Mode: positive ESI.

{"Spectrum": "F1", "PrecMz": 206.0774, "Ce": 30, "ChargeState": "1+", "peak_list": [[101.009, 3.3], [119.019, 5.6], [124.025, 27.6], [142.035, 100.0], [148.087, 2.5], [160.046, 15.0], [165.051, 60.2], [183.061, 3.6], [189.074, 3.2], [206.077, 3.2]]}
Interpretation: Probably not a sample metabolite as such: magnesium adduct ion, MgC8H12N3O2+. Retention time: 8.6 min.

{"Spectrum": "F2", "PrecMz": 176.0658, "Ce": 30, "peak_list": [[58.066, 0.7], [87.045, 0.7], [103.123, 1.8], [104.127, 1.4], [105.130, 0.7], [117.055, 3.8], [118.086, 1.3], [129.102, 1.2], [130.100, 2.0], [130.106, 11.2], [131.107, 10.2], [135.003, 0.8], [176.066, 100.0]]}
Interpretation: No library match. No formula scored well. Retention time: 8.6 min.

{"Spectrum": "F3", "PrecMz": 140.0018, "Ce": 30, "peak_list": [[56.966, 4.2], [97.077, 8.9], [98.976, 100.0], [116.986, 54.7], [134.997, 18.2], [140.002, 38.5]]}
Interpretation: Likely inorganic or metal-containing ion. Retention time: 8.6 min.

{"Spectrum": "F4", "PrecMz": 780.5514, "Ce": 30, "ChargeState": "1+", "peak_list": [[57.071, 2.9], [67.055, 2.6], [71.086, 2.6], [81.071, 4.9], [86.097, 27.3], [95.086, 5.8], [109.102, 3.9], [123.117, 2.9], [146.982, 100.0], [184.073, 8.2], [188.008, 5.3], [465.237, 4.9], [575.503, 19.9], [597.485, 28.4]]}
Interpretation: Ion C42H80NNaO8P+, likely [M+Na]+ of C42H80NO8P; structure open. Likely class: Glycerophospholipids. Retention time: 8.6 min.
Peak assignments: 81.071 C6H9+ | 86.097 C5H12N+ | 95.086 C7H11+ | 146.982 C2H5NaO4P+ | 188.008 C4H8NNaO4P+ | 465.237 C23H39NaO6P+

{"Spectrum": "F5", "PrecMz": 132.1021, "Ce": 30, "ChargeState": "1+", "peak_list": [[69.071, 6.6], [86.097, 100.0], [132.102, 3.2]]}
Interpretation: Ion C6H14NO2+, likely [M+H]+ of C6H13NO2; structure open. Retention time: 8.6 min.
Ranked candidates for C6H13NO2 [M+H]+: 0.30 Norleucine, CCCCC(N)C(=O)O | 0.12 Leucine, CC(C)CC(N)C(=O)O | 0.03 Isoleucine, CCC(C)C(N)C(=O)O | 0.55 other
Peak assignments: 69.071 C5H9+ (loss of CH5NO2) | 86.097 C5H12N+ (loss of CH2O2) | 132.102 C6H14NO2+ precursor

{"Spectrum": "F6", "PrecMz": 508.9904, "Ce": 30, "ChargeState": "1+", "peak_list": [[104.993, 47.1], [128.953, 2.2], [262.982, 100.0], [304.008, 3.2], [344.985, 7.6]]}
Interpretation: Likely inorganic or metal-containing ion. Retention time: 8.6 min.

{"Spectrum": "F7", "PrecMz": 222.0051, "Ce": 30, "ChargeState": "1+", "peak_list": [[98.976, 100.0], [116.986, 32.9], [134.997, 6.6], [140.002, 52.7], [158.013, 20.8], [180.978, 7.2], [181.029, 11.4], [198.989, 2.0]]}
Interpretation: Probably not a sample metabolite as such: calcium adduct ion, CaC5H10O7+. Retention time: 8.6 min.

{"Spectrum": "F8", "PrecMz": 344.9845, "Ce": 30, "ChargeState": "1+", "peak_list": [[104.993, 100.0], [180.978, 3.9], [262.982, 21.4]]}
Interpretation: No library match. Candidate ion formulas, none certain: C7H7N4NaO9P+ (score 0.13, explains 100%). Retention time: 8.6 min.

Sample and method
Source: Mus musculus
MS platform: Thermo Q Exactive HF-X Orbitrap
Genotype: hepatic Pptc7 knockout
Treatment: fasting 18 h
Material: Liver
Method: HILIC positive mode
Extract: acetonitrile/methanol/water 4/4/2
Sample: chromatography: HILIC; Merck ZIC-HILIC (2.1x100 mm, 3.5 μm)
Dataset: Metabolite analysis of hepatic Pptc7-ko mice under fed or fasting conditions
